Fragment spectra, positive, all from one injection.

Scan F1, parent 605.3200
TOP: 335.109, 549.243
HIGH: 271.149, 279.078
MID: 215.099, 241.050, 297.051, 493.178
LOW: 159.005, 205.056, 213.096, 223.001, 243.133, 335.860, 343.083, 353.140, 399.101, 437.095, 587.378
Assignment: Composition C33H51O6P2+; not identified further. A better scan would help confirm this. Some main peaks are unassigned, so the spectrum may be mixed. Retention 53.3 min.

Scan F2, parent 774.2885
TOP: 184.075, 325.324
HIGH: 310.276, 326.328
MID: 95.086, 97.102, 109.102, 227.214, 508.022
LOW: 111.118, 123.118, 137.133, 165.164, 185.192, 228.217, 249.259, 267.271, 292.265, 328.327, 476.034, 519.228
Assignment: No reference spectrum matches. No confident formula. Low-mass fragments fit 137.133 C10H17+, 123.118 C9H15+, 109.102 C8H13+, 97.102 C7H13+, 95.086 C7H11+. Retention 55.0 min.

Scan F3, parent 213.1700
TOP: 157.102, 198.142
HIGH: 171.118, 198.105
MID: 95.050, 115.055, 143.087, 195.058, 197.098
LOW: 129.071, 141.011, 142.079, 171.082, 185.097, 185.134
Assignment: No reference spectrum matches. No confident formula. Retention 53.2 min.

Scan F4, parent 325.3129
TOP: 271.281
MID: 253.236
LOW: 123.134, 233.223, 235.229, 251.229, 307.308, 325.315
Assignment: Composition C21H41O2+; not identified further. A better scan would help confirm this. Retention 51.2 min.

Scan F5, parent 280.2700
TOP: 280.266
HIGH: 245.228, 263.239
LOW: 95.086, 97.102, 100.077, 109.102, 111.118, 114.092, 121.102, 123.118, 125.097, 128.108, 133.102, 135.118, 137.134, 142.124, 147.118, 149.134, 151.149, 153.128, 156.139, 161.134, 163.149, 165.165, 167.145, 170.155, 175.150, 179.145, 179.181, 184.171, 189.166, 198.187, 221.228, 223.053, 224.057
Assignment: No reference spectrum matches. No confident formula. Retention 51.9 min.

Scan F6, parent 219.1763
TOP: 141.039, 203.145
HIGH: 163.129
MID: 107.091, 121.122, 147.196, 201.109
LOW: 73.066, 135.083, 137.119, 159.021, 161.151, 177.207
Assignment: Best ion formula, uncertain: C15H23O+. Some main peaks are unassigned, so the spectrum may be mixed. Retention 56.8 min.

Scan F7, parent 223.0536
TOP: 223.054 [C12H12ClO2+ precursor]
MID: 141.071 [C11H9+ (loss of CH3ClO2)], 147.022 [C6H8ClO2+ (loss of C6H4)], 159.082 [C11H11O+ (loss of CHClO)], 205.043 [C12H10ClO+ (loss of H2O)]
LOW: 95.050, 115.055 [C9H7+], 128.063 [C10H8+•], 129.011 [C6H6ClO+ (loss of C6H6O)], 131.050 [C9H7O+ (loss of C3H5ClO)], 131.087 [C10H11+ (loss of C2HClO2)], 141.011 [C7H6ClO+ (loss of C5H6O)], 142.079 [C11H10+•], 143.087 [C11H11+ (loss of CHClO2)], 144.058, 145.066 [C10H9O+ (loss of C2H3ClO)], 153.011, 157.066 [C11H9O+ (loss of CH3ClO)], 158.074, 169.006 [C8H6ClO2+ (loss of C4H6)], 169.077, 177.048 [C11H10Cl+ (loss of CH2O2)], 183.022 [C9H8ClO2+ (loss of C3H4)], 187.032 [C12H8Cl+ (loss of 2 H2O)], 195.022 [C10H8ClO2+ (loss of C2H4)], 195.059 [C11H12ClO+ (loss of CO)]
Assignment: Best ion formula, uncertain: C12H12ClO2+. This spectrum alone may not be enough to confirm it. Retention 54.2 min.

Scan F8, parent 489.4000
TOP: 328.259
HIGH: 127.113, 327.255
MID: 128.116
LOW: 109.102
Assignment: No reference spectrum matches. No confident formula. Low-mass fragments fit 127.113 C8H15O+, 109.102 C8H13+. Retention 56.0 min.

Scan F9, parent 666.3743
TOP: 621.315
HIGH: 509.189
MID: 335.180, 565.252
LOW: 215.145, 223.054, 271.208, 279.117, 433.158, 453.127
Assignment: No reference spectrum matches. Ranked ion formulas (unconfirmed): C35H58NO7P2+, score 0.46. Mass differences fit C2H7N to 621.315. Retention 51.3 min.

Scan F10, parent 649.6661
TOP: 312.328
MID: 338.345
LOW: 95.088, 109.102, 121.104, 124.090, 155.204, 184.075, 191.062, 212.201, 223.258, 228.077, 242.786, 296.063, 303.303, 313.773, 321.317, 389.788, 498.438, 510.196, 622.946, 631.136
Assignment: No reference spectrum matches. Ranked ion formulas (unconfirmed): C42H85N2O2+, score 0.36. Retention 52.7 min.

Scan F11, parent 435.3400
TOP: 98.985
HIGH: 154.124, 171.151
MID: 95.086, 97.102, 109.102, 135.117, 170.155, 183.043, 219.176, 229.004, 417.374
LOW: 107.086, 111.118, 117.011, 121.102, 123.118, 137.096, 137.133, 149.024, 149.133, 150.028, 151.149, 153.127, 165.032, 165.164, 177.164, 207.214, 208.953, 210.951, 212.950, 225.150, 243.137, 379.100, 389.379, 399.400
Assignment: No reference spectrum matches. No confident formula. Low-mass fragments fit 171.151 C9H19N2O+, 170.155 C10H20NO+, 154.124 C9H16NO+, 137.133 C10H17+, 135.117 C10H15+, 123.118 C9H15+, 121.102 C9H13+, 111.118 C8H15+, 109.102 C8H13+, 107.086 C8H11+, 97.102 C7H13+, 95.086 C7H11+. Retention 56.0 min.

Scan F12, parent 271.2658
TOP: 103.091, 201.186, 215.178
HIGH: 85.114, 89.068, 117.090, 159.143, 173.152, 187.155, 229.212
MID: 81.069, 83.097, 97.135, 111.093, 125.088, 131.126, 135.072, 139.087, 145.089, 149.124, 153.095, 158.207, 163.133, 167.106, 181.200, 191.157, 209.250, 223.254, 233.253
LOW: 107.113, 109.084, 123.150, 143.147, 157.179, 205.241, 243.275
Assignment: Best ion formula, uncertain: C17H35O2+. Some main peaks are unassigned, so the spectrum may be mixed. Retention 51.4 min.

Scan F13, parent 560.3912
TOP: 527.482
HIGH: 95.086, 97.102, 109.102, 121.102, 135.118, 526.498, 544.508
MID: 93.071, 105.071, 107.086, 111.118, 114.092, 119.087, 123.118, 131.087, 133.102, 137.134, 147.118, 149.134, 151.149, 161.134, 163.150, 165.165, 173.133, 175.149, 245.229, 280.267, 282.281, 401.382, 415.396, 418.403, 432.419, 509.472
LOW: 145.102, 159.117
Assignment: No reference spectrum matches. No confident formula. Low-mass fragments fit 173.133 C13H17+, 165.165 C12H21+, 163.150 C12H19+, 161.134 C12H17+, 151.149 C11H19+, 149.134 C11H17+, 147.118 C11H15+, 145.102 C11H13+, 137.134 C10H17+, 135.118 C10H15+, 133.102 C10H13+, 131.087 C10H11+, 123.118 C9H15+, 121.102 C9H13+, 119.087 C9H11+, 114.092 C6H12NO+, 111.118 C8H15+, 109.102 C8H13+, 107.086 C8H11+, 105.071 C8H9+, 97.102 C7H13+, 95.086 C7H11+, 93.071 C7H9+. Retention 55.5 min.

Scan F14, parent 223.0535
TOP: 223.054 [C12H12ClO2+ precursor]
MID: 141.071 [C11H9+ (loss of CH3ClO2)], 147.022 [C6H8ClO2+ (loss of C6H4)], 159.082 [C11H11O+ (loss of CHClO)], 205.043 [C12H10ClO+ (loss of H2O)]
LOW: 95.050 [C6H7O+], 101.016 [C5H6Cl+], 128.063 [C10H8+•], 129.011 [C6H6ClO+ (loss of C6H6O)], 131.050 [C9H7O+ (loss of C3H5ClO)], 131.087 [C10H11+ (loss of C2HClO2)], 141.011 [C7H6ClO+ (loss of C5H6O)], 142.079 [C11H10+•], 143.087 [C11H11+ (loss of CHClO2)], 144.058, 145.066 [C10H9O+ (loss of C2H3ClO)], 157.066 [C11H9O+ (loss of CH3ClO)], 169.007 [C8H6ClO2+ (loss of C4H6)], 169.077, 177.048 [C11H10Cl+ (loss of CH2O2)], 183.022 [C9H8ClO2+ (loss of C3H4)], 187.032 [C12H8Cl+ (loss of 2 H2O)], 195.022 [C10H8ClO2+ (loss of C2H4)], 195.059 [C11H12ClO+ (loss of CO)]
Assignment: Best ion formula, uncertain: C12H12ClO2+. Another ion of the same compound would help confirm this. Retention 52.8 min.

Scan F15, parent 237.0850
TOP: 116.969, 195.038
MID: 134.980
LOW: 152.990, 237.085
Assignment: Probably not a sample metabolite as such: calcium adduct ion, CaC8H21O3S+. Retention 54.1 min.

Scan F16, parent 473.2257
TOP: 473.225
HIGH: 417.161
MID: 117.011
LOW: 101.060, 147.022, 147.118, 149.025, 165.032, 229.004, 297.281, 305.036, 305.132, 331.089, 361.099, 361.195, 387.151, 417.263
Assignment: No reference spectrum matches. Ranked ion formulas (unconfirmed): C23H39O6P2+, score 0.44. Mass differences fit C4H8 to 417.161. Retention 51.8 min.

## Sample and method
Species: Mus musculus
Acquired on: LTQ Orbitrap Velos
Preparation in this study: Lipid extraction from about 2x10^5 dendritic cells; LC-MS in positive ion mode on an LTQ Orbitrap Velos.
Time: 4 h
Material: dendritic cells
Method: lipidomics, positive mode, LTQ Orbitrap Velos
Treatment: mock inoculum
Dataset: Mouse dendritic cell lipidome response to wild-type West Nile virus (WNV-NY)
Tags: omics, proteomics, West Nile virus
